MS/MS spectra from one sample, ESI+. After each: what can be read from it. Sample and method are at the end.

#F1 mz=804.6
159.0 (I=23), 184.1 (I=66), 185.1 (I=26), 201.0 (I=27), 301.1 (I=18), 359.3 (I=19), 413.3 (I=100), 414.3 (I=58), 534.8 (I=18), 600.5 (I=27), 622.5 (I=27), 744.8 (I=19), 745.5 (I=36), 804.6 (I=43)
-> Tentative composition C46H79NO8P+. A better scan would help confirm this. Retention 544 s.

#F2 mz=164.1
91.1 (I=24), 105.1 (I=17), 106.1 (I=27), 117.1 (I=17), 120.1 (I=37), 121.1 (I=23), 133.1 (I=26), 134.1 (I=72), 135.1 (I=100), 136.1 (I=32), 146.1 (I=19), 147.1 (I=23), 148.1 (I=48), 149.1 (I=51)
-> Tentative composition C11H18N+. A better scan would help confirm this. Retention 534 s.

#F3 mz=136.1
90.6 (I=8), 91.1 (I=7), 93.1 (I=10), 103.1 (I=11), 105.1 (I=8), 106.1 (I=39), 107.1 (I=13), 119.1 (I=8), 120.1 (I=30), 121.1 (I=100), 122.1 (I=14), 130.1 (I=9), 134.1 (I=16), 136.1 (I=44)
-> Composition C9H14N+; not identified further. Likely class: Pyridines and derivatives. A better scan would help confirm this. Retention 582 s.

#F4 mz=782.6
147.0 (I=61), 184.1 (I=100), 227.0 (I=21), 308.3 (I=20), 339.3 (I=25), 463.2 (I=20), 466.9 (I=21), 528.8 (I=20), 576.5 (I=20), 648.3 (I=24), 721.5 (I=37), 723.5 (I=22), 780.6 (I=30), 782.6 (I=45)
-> Tentative composition C42H82NNaO8P+. A better scan would help confirm this. Retention 555 s.

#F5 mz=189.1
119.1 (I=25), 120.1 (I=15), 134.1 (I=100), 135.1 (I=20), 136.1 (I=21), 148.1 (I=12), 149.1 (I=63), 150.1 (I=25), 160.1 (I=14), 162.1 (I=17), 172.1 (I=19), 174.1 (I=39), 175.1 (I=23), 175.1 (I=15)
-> Composition C12H17N2+; not identified further. A better scan would help confirm this. Retention 598 s.

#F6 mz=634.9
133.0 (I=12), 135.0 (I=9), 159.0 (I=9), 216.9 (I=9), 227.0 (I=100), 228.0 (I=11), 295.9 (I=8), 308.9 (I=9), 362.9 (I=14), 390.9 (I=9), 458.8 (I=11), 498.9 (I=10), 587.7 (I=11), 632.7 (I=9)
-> Reads as inorganic or metal-containing ion. A better scan would help confirm this. Retention 562 s.

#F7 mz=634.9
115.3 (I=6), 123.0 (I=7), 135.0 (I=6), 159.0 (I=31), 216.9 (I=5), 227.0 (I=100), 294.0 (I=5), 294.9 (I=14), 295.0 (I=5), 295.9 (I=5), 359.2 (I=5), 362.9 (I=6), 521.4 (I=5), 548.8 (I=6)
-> Reads as inorganic or metal-containing ion. A better scan would help confirm this. Retention 617 s.

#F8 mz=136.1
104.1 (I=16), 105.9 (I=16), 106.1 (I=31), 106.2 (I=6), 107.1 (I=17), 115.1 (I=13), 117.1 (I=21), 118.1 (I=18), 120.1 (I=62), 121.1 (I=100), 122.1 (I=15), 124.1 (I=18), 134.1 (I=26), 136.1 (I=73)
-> Tentative composition C9H14N+. A better scan would help confirm this. Retention 516 s.

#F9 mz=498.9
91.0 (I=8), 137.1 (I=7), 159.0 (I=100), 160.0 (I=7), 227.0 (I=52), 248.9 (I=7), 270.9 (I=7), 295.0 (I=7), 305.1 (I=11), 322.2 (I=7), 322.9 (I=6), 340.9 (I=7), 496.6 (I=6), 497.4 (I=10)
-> Reads as inorganic or metal-containing ion. A better scan would help confirm this. Retention 622 s.

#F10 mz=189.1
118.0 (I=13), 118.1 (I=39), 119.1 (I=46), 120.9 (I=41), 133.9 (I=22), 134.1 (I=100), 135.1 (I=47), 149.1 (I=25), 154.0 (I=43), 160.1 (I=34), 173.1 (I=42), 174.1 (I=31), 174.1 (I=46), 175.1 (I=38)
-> Composition C12H17N2+; not identified further. A better scan would help confirm this. Retention 514 s.

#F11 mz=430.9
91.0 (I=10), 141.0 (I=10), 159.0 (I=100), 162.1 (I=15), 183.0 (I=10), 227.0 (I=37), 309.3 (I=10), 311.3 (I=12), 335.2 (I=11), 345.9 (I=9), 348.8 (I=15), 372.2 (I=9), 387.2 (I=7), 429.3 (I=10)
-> Reads as inorganic or metal-containing ion. A better scan would help confirm this. Retention 627 s.

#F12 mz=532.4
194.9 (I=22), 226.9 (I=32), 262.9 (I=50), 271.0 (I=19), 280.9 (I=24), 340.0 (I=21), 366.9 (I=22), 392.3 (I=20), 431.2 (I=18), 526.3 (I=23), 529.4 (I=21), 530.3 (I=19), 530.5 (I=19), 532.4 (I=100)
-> Tentative composition C30H50N3O3S+. This ion alone may not settle the call. Retention 529 s.

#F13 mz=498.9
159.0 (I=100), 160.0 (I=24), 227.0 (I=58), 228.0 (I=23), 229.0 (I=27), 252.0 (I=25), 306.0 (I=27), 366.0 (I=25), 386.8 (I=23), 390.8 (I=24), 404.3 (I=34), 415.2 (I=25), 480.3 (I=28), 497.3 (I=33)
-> Reads as inorganic or metal-containing ion. A better scan would help confirm this. Retention 559 s.

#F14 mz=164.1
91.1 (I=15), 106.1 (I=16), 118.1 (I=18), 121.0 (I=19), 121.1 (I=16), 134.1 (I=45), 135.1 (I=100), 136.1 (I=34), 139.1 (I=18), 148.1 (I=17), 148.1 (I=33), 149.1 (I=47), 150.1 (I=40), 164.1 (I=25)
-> Tentative composition C11H18N+. A better scan would help confirm this. Retention 565 s.

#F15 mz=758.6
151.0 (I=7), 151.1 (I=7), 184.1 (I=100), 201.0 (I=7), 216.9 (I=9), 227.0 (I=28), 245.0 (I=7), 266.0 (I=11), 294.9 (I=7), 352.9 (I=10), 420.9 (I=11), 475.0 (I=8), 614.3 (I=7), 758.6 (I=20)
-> C42H81NO8P+; most likely C42H80NO8P as [M+H]+. No structure assigned. Likely class: Glycerophospholipids. A better scan would help confirm this. Retention 632 s.

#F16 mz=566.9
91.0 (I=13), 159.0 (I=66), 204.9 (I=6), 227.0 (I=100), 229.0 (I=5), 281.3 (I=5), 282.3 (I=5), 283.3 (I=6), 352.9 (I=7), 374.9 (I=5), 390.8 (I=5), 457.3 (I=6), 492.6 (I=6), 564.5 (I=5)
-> Probably not a sample metabolite as such: salt cluster ion, C8O8F12Na5+. A better scan would help confirm this. Retention 648 s.

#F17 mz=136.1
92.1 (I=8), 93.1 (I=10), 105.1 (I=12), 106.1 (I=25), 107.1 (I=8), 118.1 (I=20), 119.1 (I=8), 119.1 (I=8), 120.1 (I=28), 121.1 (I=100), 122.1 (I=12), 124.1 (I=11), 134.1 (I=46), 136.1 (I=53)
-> Tentative composition C9H14N+. A better scan would help confirm this. Retention 547 s.

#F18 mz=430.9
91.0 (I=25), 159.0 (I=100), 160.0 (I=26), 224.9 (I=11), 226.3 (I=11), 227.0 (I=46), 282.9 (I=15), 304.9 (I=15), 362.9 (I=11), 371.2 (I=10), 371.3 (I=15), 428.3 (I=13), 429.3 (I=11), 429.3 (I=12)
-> Reads as inorganic or metal-containing ion. A better scan would help confirm this. Retention 598 s.

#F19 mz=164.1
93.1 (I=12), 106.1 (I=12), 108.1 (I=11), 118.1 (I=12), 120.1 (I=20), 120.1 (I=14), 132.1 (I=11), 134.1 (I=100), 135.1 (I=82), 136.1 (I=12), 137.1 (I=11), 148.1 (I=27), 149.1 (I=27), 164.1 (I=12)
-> Tentative composition C11H18N+. A better scan would help confirm this. Retention 629 s.

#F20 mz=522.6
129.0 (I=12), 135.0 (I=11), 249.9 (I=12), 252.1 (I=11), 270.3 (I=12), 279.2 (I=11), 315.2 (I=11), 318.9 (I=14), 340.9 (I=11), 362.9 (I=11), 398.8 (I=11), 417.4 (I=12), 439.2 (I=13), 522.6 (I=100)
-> Tentative composition C36H76N+. A better scan would help confirm this. Retention 573 s.

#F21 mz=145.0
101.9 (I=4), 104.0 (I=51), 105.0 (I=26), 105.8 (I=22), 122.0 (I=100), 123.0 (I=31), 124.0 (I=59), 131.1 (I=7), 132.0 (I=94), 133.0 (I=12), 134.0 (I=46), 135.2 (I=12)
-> Tentative composition C5H2N2NaS+. This spectrum alone may not be enough to confirm it. Retention 606 s.

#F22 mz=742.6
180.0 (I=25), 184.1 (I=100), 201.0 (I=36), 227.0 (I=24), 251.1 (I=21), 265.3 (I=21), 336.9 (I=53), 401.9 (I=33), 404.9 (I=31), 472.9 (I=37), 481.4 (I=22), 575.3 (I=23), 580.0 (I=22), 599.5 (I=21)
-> Tentative composition C40H82NNaO7P+. This ion alone may not settle the call. Retention 554 s.

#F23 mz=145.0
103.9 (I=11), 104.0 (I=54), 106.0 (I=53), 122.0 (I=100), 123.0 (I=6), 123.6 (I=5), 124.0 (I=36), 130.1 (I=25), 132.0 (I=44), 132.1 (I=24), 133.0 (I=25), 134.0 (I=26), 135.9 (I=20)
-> Tentative composition C5H2N2NaS+. This spectrum alone may not be enough to confirm it. Retention 641 s.

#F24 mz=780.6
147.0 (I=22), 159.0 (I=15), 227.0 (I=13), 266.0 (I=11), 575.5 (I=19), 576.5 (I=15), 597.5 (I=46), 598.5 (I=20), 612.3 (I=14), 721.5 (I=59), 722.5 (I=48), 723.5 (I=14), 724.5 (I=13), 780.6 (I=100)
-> Tentative composition C44H79NO8P+. A better scan would help confirm this. Retention 594 s.

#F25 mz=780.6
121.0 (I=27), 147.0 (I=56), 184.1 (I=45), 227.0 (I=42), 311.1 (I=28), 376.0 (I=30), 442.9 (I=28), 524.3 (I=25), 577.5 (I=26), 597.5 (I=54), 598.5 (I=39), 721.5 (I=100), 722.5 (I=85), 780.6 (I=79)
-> Tentative composition C42H80NNaO8P+. A better scan would help confirm this. Retention 628 s.

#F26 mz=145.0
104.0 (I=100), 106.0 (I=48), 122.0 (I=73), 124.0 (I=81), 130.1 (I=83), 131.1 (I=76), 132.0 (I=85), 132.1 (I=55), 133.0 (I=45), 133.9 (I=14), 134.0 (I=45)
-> Reads as inorganic or metal-containing ion. A better scan would help confirm this. Retention 572 s.

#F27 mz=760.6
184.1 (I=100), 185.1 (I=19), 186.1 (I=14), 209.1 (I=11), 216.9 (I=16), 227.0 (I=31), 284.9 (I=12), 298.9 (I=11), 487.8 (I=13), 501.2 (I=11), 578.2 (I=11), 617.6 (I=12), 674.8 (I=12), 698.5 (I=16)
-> Tentative composition C42H83NO8P+. A better scan would help confirm this. Retention 570 s.

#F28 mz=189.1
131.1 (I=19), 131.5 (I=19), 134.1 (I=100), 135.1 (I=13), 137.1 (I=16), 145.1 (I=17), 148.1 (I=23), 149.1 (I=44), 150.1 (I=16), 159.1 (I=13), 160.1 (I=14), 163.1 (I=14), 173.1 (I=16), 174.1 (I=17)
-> Composition C12H17N2+; not identified further. A better scan would help confirm this. Retention 633 s.

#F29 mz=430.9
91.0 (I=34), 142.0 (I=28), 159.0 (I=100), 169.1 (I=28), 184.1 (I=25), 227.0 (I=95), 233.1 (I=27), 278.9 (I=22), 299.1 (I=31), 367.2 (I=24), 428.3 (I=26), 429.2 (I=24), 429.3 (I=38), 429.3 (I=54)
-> Reads as inorganic or metal-containing ion. A better scan would help confirm this. Retention 561 s.

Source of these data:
Mass spectrometer: maXis
This injection: run type: blank
Data set: CF sinusitis samples
